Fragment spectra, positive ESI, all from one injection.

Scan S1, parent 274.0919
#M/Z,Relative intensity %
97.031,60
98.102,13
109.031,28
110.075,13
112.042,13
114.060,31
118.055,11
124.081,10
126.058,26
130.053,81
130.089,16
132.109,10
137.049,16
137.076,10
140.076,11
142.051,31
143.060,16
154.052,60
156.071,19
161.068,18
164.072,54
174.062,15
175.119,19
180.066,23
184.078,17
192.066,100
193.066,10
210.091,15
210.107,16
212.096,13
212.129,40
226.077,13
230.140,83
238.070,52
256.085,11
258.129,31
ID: Tentative composition C11H16NO7+. Some main peaks are unassigned, so the spectrum may be mixed. Retention 0.4 min.

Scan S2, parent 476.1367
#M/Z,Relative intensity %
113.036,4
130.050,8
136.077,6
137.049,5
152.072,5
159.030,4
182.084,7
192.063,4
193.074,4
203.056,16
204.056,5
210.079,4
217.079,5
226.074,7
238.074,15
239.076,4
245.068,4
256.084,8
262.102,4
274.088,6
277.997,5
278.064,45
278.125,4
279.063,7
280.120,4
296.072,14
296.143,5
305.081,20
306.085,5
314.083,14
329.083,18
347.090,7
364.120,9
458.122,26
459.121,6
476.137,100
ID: Precursor loses C6H10O5 to 314.083, C6H12O6 to 296.072. Formula: undetermined. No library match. Retention 0.4 min.

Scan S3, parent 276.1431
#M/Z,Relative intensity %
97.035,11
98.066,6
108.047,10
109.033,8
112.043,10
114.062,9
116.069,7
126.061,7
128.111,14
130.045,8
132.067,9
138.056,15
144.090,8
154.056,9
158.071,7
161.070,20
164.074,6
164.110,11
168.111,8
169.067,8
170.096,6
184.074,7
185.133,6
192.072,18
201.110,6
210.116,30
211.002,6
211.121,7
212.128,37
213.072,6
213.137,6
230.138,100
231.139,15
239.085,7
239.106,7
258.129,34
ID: Tentatively Verpacamide A, NC(N)=NCCCC1NC(=O)C2CCCN2C1=O or a related isomer (C11H19N5O2, [M+Na]+). Likely class: Carboxylic acids and derivatives. This ion alone may not settle the call. Confidence 0.54. Retention 0.4 min.
Fragment ions: 138.056 C7H8NO2+ loss of C4H11N4Na | 168.111 C6H15N3NaO+ loss of C5H4N2O | 201.110 C9H14N4Na+ loss of C2H5NO2 | 213.137 C9H17N4O2+ loss of C2H2NNa | 230.138 C10H17N5Na+ loss of CH2O2

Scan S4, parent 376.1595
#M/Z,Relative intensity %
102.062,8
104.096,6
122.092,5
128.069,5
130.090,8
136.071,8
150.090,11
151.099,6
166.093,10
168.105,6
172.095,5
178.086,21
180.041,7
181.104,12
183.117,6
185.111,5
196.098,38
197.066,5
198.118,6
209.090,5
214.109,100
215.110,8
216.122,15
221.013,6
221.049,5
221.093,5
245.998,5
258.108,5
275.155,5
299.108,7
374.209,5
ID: Likely formula C16H25NO9 ([M+H]+, ion C16H26NO9+). Confidence 0.88. Retention 0.7 min.
Fragment ions: 128.069 C6H10NO2+ | 151.099 C6H15O4+ | 172.095 C8H14NO3+ | 178.086 C10H12NO2+ loss of C6H14O7 | 183.117 C14H15+ loss of C2H11NO9 | 196.098 C10H14NO3+ loss of C6H12O6 | 197.066 C6H13O7+ loss of C10H13NO2 | 214.109 C10H16NO4+ loss of C6H10O5 | 216.122 C10H18NO4+ loss of C6H8O5

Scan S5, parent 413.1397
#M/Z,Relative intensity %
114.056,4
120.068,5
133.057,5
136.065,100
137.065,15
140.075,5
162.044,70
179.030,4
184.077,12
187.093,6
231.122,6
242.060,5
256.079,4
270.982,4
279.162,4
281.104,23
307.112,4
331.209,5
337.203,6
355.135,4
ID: [M+H]+ of C15H20N6O8, probably N6-Threonylcarbamoyladenosine, CC(O)C(NC(=O)Nc1ncnc2c1ncn2C1OC(CO)C(O)C1O)C(=O)O. Confidence 0.72. Retention 2.3 min.
Fragment ions: 114.056 C5H8NO2+ | 120.068 C4H10NO3+ | 184.077 C12H10NO+ | 242.060 C5H12N3O8+ loss of C10H9N3 | 355.135 C13H19N6O6+ loss of C2H2O2
Ranked candidates for C15H20N6O8 [M+H]+: N6-Threonylcarbamoyladenosine, CC(O)C(NC(=O)Nc1ncnc2c1ncn2C1OC(CO)C(O)C1O)C(=O)O, p=0.72 | none of these, p=0.28

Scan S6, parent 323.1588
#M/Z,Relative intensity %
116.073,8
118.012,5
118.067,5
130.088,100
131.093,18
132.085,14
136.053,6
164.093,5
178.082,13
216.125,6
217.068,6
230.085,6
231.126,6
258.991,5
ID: Likely formula C16H22N2O5 ([M+H]+, ion C16H23N2O5+). Confidence 0.79. Retention 2.4 min.
Fragment ions: 118.012 C3H4NO4+ | 118.067 C8H8N+ | 130.088 C6H12NO2+ loss of C10H11NO3 | 164.093 C6H14NO4+ loss of C10H9NO | 216.125 C10H18NO4+ loss of C6H5NO

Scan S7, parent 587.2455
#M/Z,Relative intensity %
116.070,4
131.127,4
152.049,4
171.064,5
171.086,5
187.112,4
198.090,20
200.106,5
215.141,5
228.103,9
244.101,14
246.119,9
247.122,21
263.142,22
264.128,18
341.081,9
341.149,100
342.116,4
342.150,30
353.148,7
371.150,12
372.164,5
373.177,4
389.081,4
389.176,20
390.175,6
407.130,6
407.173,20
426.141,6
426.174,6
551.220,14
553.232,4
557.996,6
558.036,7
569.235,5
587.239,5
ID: Tentative composition C26H39N2O13+. Confidence 0.61. Retention 2.6 min.
Fragment ions: 116.070 C5H10NO2+ | 171.064 C3H11N2O6+ | 187.112 C13H15O+ | 198.090 C13H12NO+ | 200.106 C13H14NO+ | 215.141 C10H19N2O3+ | 228.103 C14H14NO2+ | 244.101 C7H18NO8+ | 247.122 C17H15N2+ | 341.081 C10H17N2O11+ | 353.148 C14H25O10+ | 371.150 C16H23N2O8+ | 372.164 C17H26NO8+ | 389.081 C14H17N2O11+ loss of C12H22O2 | 426.141 C19H24NO10+ loss of C7H15NO3 | 551.220 C26H35N2O11+ loss of 2 H2O | 569.235 C26H37N2O12+ loss of H2O

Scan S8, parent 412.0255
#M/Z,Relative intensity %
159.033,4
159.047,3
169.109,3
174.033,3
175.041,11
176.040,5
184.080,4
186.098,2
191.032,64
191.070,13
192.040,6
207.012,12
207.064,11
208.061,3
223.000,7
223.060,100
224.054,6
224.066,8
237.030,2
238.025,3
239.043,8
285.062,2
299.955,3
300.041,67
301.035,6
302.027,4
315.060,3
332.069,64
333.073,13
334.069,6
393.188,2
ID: Precursor loses SO3 to 332.069. Tentative formulas, best first: C15H14N3O7S2+ (100% of fragment height). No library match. Retention 2.6 min.

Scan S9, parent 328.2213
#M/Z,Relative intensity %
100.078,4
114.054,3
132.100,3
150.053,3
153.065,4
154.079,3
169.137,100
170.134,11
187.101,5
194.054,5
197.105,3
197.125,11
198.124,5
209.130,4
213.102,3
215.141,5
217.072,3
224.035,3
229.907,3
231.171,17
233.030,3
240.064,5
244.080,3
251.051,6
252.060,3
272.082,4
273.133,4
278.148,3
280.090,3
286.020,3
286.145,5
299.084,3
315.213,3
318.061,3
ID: Tentative composition C16H30N3O4+. Some main peaks are unassigned, so the spectrum may be mixed. Retention 2.7 min.

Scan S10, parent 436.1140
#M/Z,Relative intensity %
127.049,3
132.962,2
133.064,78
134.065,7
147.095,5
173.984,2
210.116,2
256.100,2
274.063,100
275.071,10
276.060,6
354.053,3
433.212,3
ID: Precursor loses C6H10O5 to 274.063. Tentative formulas, best first: C19H22N3O7S+ (91% of fragment height). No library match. Retention 2.8 min.

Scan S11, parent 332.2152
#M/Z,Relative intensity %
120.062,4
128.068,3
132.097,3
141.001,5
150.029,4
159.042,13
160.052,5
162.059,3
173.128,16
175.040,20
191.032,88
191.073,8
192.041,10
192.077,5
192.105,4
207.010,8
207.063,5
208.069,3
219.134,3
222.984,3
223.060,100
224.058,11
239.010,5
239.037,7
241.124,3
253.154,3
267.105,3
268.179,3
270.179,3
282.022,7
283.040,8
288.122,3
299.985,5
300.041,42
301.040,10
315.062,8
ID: Tentative composition C15H30N3O5+. This scan alone may not settle the call. Some main peaks are unassigned, so the spectrum may be mixed. Retention 3.0 min.

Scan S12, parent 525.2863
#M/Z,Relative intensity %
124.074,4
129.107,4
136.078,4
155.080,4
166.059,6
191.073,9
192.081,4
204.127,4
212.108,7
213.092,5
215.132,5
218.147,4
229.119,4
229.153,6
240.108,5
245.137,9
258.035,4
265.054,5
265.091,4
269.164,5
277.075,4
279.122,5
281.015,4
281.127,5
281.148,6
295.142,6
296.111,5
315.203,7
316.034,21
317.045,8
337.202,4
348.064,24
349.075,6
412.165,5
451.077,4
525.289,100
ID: Ion formula C22H46NaO12+; adduct and structure open. This ion alone may not settle the call. Retention 3.1 min.

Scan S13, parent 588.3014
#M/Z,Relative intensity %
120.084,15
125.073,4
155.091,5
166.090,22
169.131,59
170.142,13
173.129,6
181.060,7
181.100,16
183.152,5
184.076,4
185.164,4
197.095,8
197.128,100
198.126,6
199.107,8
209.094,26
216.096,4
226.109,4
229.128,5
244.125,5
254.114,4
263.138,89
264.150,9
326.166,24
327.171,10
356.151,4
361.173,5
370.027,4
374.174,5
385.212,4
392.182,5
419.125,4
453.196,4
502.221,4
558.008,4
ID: [M+H]+ of C29H41N5O8; probably CC(C)C(NC(=O)C1CCCN1)C(=O)NC(CCC(=O)O)C(=O)N1CCCC1C(=O)NC(Cc1ccccc1)C(=O)O or a near isomer. Likely class: Polypeptides. Confidence 0.77. Retention 3.2 min.
Fragment ions: 125.073 C6H9N2O+ | 155.091 C6H11N4O+ | 170.142 C7H16N5+ | 173.129 C8H17N2O2+ | 181.100 C14H13+ | 197.128 C10H17N2O2+ | 229.128 C9H17N4O3+ | 244.125 C5H18N5O6+ | 264.150 C17H18N3+ | 326.166 C10H24N5O7+ | 374.174 C19H24N3O5+ | 419.125 C18H19N4O8+ loss of C11H23N
Ranked candidates for C29H41N5O8 [M+H]+: CC(C)C(NC(=O)C1CCCN1)C(=O)NC(CCC(=O)O)C(=O)N1CCCC1C(=O)NC(Cc1ccccc1)C(=O)O, p=0.77 | none of these, p=0.23

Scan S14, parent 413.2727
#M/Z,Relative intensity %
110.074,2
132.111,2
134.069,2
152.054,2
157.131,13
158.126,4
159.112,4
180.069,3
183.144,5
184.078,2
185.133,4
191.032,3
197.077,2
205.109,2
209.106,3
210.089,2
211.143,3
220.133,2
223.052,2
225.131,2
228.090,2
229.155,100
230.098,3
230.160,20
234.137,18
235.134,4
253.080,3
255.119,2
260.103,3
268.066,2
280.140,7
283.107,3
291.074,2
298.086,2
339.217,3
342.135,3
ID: Likely formula C20H36N4O5 ([M+H]+, ion C20H37N4O5+). Likely class: Polypeptides. This scan alone may not settle the call. Confidence 0.83. Retention 3.2 min.
Fragment ions: 185.133 C14H17+ | 229.155 C11H21N2O3+ loss of C9H16N2O2

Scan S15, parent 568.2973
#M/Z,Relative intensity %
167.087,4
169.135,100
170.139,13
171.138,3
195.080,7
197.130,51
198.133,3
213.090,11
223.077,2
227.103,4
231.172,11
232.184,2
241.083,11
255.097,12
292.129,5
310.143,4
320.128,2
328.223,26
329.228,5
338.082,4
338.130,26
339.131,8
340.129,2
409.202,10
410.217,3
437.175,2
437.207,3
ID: Likely formula C26H41N5O9 ([M+H]+, ion C26H42N5O9+). Likely class: Polypeptides. This scan alone may not settle the call. Confidence 0.82. Retention 3.3 min.
Fragment ions: 167.087 C13H11+ | 169.135 C9H17N2O+ | 195.080 C14H11O+ | 197.130 C10H17N2O2+ | 231.172 C11H23N2O3+ | 241.083 C10H13N2O5+ | 255.097 C11H15N2O5+ | 338.130 C10H20N5O8+

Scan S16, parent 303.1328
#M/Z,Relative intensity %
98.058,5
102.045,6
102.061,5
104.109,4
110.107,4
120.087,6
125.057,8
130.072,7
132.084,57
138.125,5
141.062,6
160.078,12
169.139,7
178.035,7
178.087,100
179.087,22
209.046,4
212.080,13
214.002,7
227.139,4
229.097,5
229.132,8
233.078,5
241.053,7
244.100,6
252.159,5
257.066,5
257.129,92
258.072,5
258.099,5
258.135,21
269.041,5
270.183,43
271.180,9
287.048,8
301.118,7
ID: Tentative composition C16H19N2O4+. Confidence 0.54. Retention 3.3 min.
Fragment ions: 98.058 C5H8NO+ | 125.057 C2H9N2O4+ loss of C14H10 | 160.078 C10H10NO+ loss of C6H9NO3 | 178.087 C10H12NO2+ loss of C6H7NO2 | 179.087 C14H11+ loss of C2H8N2O4 | 229.097 C13H13N2O2+ loss of C3H6O2 | 257.129 C15H17N2O2+ loss of CH2O2

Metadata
Source given for the study: animalia
MS platform: maXis
Preparation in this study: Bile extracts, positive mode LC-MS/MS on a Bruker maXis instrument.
Material: bile
Method: positive mode LC-MS/MS, maXis
Dataset: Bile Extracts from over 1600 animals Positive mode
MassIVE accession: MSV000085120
